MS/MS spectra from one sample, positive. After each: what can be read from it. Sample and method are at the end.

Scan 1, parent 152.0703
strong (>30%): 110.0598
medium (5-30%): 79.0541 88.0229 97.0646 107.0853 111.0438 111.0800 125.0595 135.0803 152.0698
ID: Likely formula C8H9NO2 ([M+H]+, ion C8H10NO2+). RT 2.8 min.
Possible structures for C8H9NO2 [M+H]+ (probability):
Acetaminophen, CC(=O)Nc1ccc(O)cc1: 0.26
N-[(E)-2-(furan-3-yl)ethenyl]acetamide, CC(=O)NC=Cc1ccoc1: 0.10
3-Acetamidophenol, CC(=O)Nc1cccc(O)c1: 0.09
none of these: 0.55
Fragment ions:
152.0698 C8H10NO2+ precursor
125.0595 C7H9O2+ (HCN lost)
111.0438 C6H7O2+ (C2H3N lost)
110.0598 C6H8NO+ (C2H2O lost)
97.0646 C6H9O+ (C2HNO lost)
79.0541 C6H7+ (C2H3NO2 lost)

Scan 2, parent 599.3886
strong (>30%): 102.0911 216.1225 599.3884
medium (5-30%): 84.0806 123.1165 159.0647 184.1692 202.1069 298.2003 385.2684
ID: Ranked ion formulas (unconfirmed): C31H55N2O9+ 0.67. Assuming C31H55N2O9+: main product ions: 385.2684 C20H37N2O5+, 298.2003 C16H28NO4+, 216.1225 C10H18NO4+, 202.1069 C9H16NO4+, 184.1692 C11H22NO+, 159.0647 C7H11O4+, 123.1165 C9H15+, 102.0911 C5H12NO+, 84.0806 C5H10N+. RT 2.9 min.

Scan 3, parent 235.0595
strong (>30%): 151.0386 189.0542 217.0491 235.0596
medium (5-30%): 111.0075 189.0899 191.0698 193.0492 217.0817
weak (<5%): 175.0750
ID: Likely formula C12H10O5 ([M+H]+, ion C12H11O5+). RT 2.9 min.
Possible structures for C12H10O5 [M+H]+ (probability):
6-(2,4-dihydroxy-6-methylphenyl)-4-hydroxypyran-2-one, Cc1cc(O)cc(O)c1-c1cc(O)cc(=O)o1: 0.37
3-acetyl-4,7-dihydroxy-5-methylchromen-2-one, CC(=O)c1c(O)c2c(C)cc(O)cc2oc1=O: 0.12
6-[(3,5-dihydroxyphenyl)methyl]-4-hydroxypyran-2-one, O=c1cc(O)cc(Cc2cc(O)cc(O)c2)o1: 0.03
none of these: 0.48
Fragment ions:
235.0596 C12H11O5+ precursor
217.0491 C12H9O4+ (H2O lost)
193.0492 C10H9O4+ (C2H2O lost)
191.0698 C11H11O3+ (CO2 lost)
189.0542 C11H9O3+ (CH2O2 lost)
151.0386 C8H7O3+ (C4H4O2 lost)
111.0075 C5H3O3+ (C7H8O2 lost)

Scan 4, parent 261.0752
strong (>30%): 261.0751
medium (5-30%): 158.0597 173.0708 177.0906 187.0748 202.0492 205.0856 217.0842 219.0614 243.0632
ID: Ion formula probably C14H13O5+. RT 2.7 min.

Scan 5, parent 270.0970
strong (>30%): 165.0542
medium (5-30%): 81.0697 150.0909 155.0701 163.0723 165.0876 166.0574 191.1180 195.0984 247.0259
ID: Ion formula probably C12H16NO6+. RT 2.9 min.
Fragment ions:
165.0542 C9H9O3+ (C3H7NO3 lost)
155.0701 C8H11O3+ (C4H5NO3 lost)
150.0909 C9H12NO+ (C3H4O5 lost)
81.0697 C6H9+ (C6H7NO6 lost)

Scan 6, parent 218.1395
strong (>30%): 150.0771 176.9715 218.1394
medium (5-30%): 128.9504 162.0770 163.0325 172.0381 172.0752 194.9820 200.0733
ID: Composition C11H16N5+; not identified further. This scan alone may not settle the call. RT 2.8 min.

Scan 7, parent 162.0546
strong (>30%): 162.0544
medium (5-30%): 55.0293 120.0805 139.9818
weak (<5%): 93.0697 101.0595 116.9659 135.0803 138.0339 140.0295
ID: Ion formula probably C9H8NO2+. This scan alone may not settle the call. RT 2.9 min.

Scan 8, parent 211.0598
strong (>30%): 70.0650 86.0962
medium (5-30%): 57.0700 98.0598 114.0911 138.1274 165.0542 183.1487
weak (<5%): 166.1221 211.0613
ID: Precursor loses CH2O2 to 165.0542. Fragments with one fitting formula: 57.0700 C4H9+. RT 2.8 min.

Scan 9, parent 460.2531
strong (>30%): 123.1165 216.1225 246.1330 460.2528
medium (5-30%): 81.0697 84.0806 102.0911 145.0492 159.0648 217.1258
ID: Ion formula probably C22H38NO9+. RT 3.0 min.
Fragment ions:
460.2528 C22H38NO9+ precursor
246.1330 C11H20NO5+
216.1225 C10H18NO4+
159.0648 C7H11O4+
145.0492 C6H9O4+
123.1165 C9H15+
102.0911 C5H12NO+
84.0806 C5H10N+
81.0697 C6H9+

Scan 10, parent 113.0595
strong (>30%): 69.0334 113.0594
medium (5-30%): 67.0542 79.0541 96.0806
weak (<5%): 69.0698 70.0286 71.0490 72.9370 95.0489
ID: Tentatively (Hydroxyethyl)methacrylate, C=C(C)C(=O)OCCO (C6H10O3, [M+H-H2O]+). RT 3.0 min.
Possible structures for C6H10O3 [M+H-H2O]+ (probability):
(Hydroxyethyl)methacrylate, C=C(C)C(=O)OCCO: 0.66
none of these: 0.34
Fragment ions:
113.0594 C6H9O2+ precursor
95.0489 C6H7O+ (H2O lost)
71.0490 C4H7O+ (C2H2O lost)
69.0698 C5H9+ (CO2 lost)
69.0334 C4H5O+ (C2H4O lost)
67.0542 C5H7+ (CH2O2 lost)

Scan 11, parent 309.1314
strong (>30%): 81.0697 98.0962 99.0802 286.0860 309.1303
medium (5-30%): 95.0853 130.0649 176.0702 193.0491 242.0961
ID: Fragments with one fitting formula: 130.0649 C9H8N+, 99.0802 C6H11O+, 98.0962 C6H12N+, 95.0853 C7H11+, 81.0697 C6H9+. RT 2.8 min.

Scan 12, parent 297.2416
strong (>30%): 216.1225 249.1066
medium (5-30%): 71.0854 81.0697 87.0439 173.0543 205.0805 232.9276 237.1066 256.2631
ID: Composition C18H33O3+; not identified further. This scan alone may not settle the call. Some main peaks are unassigned, so the spectrum may be mixed. RT 2.6 min.

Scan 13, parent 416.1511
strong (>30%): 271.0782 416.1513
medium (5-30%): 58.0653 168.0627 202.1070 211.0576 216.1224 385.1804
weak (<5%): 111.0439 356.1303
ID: Ion formula probably C16H27NNaO10+. RT 2.9 min.
Fragment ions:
416.1513 C16H27NNaO10+ precursor
356.1303 C14H23NNaO8+ (C2H4O2 lost)
271.0782 C10H16NaO7+ (C6H11NO3 lost)
216.1224 C10H18NO4+
211.0576 C8H12NaO5+
202.1070 C9H16NO4+
168.0627 C6H11NNaO3+
111.0439 C6H7O2+
58.0653 C3H8N+

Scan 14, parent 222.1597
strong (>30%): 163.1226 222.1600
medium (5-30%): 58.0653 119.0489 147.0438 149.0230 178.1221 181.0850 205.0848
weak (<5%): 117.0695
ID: Ion formula probably C12H20N3O+. RT 2.7 min.
Fragment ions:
222.1600 C12H20N3O+ precursor
178.1221 C11H16NO+ (CH4N2 lost)
163.1226 C10H15N2+ (C2H5NO lost)
119.0489 C8H7O+ (C4H13N3 lost)
117.0695 C9H9+ (C3H11N3O lost)
58.0653 C3H8N+ (C9H12N2O lost)

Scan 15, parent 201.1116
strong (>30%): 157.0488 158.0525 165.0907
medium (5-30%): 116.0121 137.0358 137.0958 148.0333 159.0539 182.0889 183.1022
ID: Likely formula C10H16O4 ([M+H]+, ion C10H17O4+). RT 2.9 min.

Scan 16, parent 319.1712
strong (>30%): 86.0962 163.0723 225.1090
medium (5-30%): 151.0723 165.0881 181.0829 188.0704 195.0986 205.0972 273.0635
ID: [M+H]+ of C11H22N6O5; a weak lead is COCN(CO)c1nc(NCO)nc(N(COC)COC)n1 or something close to it. RT 2.9 min.
Possible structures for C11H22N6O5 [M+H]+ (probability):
COCN(CO)c1nc(NCO)nc(N(COC)COC)n1: 0.30
COCNc1nc(N(CO)COC)nc(N(CO)COC)n1: 0.24
none of these: 0.46
Fragment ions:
225.1090 C8H13N6O2+ (C3H10O3 lost)
165.0881 C6H9N6+ (C5H14O5 lost)
163.0723 C6H7N6+ (C5H16O5 lost)
86.0962 C5H12N+

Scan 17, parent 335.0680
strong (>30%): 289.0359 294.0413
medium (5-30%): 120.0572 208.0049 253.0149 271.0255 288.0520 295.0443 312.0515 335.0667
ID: Likely iron adduct ion: FeC14H19N2O4+. RT 2.9 min.

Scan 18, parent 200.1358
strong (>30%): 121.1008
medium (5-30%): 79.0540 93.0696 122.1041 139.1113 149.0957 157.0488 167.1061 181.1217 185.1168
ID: Likely formula C11H18O3 ([M+H]+, ion C11H19O3+). The selected precursor is its M+1 isotope peak. RT 2.7 min.

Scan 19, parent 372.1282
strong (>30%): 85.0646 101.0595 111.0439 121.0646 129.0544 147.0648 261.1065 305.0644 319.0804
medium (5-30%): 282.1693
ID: Ion formula probably C16H22NO9+. RT 3.0 min.
Fragment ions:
319.0804 C16H15O7+ (2 H2O + NH3 lost)
305.0644 C15H13O7+ (CH9NO2 lost)
147.0648 C6H11O4+
129.0544 C6H9O3+
121.0646 C8H9O+
111.0439 C6H7O2+
101.0595 C5H9O2+
85.0646 C5H9O+

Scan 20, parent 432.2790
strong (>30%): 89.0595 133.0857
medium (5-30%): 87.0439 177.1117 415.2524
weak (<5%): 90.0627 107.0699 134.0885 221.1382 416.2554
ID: [M+NH4]+ of C18H38O10, probably Nonaethylene glycol, OCCOCCOCCOCCOCCOCCOCCOCCOCCO. Likely class: Organooxygen compounds. RT 2.9 min.
Possible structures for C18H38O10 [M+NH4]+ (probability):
Nonaethylene glycol, OCCOCCOCCOCCOCCOCCOCCOCCOCCO: 0.88
none of these: 0.12
Fragment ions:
415.2524 C18H39O10+ (NH3 lost)
177.1117 C8H17O4+ (piece *CCOCCOCCOCCO)
133.0857 C6H13O3+ (piece *CCOCCOCCO)
89.0595 C4H9O2+ (piece *CCOCCO)
87.0439 C4H7O2+

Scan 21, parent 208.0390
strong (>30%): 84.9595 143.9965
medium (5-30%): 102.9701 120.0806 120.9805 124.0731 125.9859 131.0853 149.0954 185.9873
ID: Likely calcium adduct ion: CaC7H10N3O2+. This scan alone may not settle the call. RT 2.7 min.

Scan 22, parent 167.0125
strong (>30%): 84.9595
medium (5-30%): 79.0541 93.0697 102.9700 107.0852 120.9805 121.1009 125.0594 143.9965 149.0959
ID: Likely calcium adduct ion: CaC5H7N2O2+. This scan alone may not settle the call. RT 2.8 min.

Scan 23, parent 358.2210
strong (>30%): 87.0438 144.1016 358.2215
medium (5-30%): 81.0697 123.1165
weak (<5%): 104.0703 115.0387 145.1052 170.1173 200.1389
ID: Likely formula C18H31NO6 ([M+H]+, ion C18H32NO6+). RT 2.9 min.
Fragment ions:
358.2215 C18H32NO6+ precursor
144.1016 C7H14NO2+
123.1165 C9H15+
115.0387 C5H7O3+
104.0703 C4H10NO2+
87.0438 C4H7O2+
81.0697 C6H9+

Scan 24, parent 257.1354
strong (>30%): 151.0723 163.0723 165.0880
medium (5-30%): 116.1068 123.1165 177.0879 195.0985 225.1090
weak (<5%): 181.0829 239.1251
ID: Precursor loses CH4O to 225.1090. Fragments with one fitting formula: 116.1068 C6H14NO+. RT 2.9 min.

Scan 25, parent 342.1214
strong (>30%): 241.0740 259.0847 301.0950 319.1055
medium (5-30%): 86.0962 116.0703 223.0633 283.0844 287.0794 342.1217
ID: Fragments with one fitting formula: 116.0703 C5H10NO2+, 86.0962 C5H12N+. Often a marker: 86.0962 (leucine or isoleucine immonium); isomers are possible. RT 2.7 min.

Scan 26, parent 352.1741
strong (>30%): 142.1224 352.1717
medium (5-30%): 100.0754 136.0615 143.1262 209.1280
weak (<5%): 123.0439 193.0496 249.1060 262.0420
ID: Ion formula probably C18H26NO6+. RT 2.9 min.
Fragment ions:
352.1717 C18H26NO6+ precursor
142.1224 C8H16NO+
100.0754 C5H10NO+

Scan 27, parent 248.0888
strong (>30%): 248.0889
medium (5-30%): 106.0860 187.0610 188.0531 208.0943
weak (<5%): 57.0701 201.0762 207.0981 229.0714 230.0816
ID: Ion formula probably C11H15NNaO4+. RT 2.7 min.
Fragment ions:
248.0889 C11H15NNaO4+ precursor
201.0762 C10H12NNaO2+•
106.0860 C4H12NO2+ (C7H3NaO2 lost)
57.0701 C4H9+ (C7H6NNaO4 lost)

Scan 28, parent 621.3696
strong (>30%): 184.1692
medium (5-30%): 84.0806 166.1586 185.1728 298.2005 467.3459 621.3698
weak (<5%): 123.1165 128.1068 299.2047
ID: Fragments with one fitting formula: 166.1586 C11H20N+, 84.0806 C5H10N+. Often a marker: 84.0806 (lysine or pipecolate immonium); isomers are possible. Ranked ion formulas (unconfirmed): C28H53N4O11+ 0.10. RT 2.8 min.

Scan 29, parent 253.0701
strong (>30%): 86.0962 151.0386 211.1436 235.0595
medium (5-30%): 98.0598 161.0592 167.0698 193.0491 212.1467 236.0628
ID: Precursor loses H2O to 235.0595, C2H4O2 to 193.0491. Fragments with one fitting formula: 98.0598 C5H8NO+. RT 2.8 min.

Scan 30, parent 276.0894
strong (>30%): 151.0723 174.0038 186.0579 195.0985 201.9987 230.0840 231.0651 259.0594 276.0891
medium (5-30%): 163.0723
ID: Likely calcium adduct ion: CaC13H18NO3+. RT 2.7 min.

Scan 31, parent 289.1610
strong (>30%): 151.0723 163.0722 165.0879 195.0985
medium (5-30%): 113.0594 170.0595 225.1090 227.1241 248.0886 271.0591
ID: Likely formula C10H20N6O4 ([M+H]+, ion C10H21N6O4+). Likely class: Organooxygen compounds. RT 2.8 min.
Possible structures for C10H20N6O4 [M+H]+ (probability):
COCNc1nc(NCOC)nc(N(CO)COC)n1: 0.33
COCN(CO)c1nc(N)nc(N(COC)COC)n1: 0.23
none of these: 0.44
Fragment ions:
227.1241 C8H15N6O2+ (C2H6O2 lost)
225.1090 C8H13N6O2+ (C2H8O2 lost)
195.0985 C7H11N6O+ (C3H10O3 lost)
113.0594 C6H9O2+ (C4H12N6O2 lost)

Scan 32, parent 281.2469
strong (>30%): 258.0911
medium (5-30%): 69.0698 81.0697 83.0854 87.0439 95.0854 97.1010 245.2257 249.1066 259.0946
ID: Composition C18H33O2+; not identified further. RT 2.6 min.

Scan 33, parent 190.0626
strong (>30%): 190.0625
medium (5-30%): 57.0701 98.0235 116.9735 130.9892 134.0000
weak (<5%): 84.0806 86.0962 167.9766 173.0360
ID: Likely formula C8H12ClNO2 ([M+H]+, ion C8H13ClNO2+). RT 3.0 min.
Fragment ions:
190.0625 C8H13ClNO2+ precursor
173.0360 C8H10ClO2+ (NH3 lost)
134.0000 C4H5ClNO2+ (C4H8 lost)
130.9892 C5H4ClO2+ (C3H9N lost)
116.9735 C4H2ClO2+ (C4H11N lost)
98.0235 C4H4NO2+ (C4H9Cl lost)
86.0962 C5H12N+ (C3HClO2 lost)
84.0806 C5H10N+ (C3H3ClO2 lost)
57.0701 C4H9+ (C4H4ClNO2 lost)

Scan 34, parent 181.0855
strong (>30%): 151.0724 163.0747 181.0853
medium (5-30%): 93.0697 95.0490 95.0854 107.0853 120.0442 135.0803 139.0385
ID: Likely formula C10H12O3 ([M+H]+, ion C10H13O3+). RT 2.9 min.
Fragment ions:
181.0853 C10H13O3+ precursor
163.0747 C10H11O2+ (H2O lost)
139.0385 C7H7O3+ (C3H6 lost)
135.0803 C9H11O+ (CH2O2 lost)
107.0853 C8H11+ (C2H2O3 lost)
95.0854 C7H11+ (C3H2O3 lost)
95.0490 C6H7O+ (C4H6O2 lost)
93.0697 C7H9+ (C3H4O3 lost)

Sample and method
Organism or sample type: Alternaria
Instrument: Q Exactive
Time: 3 weeks
Extract: ethyl acetate
Method: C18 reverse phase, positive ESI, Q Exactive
Material: fungal culture extract
Title: Chemical and Genetic Fungal Diversity
Keywords: LCMS, ALTERNARIA
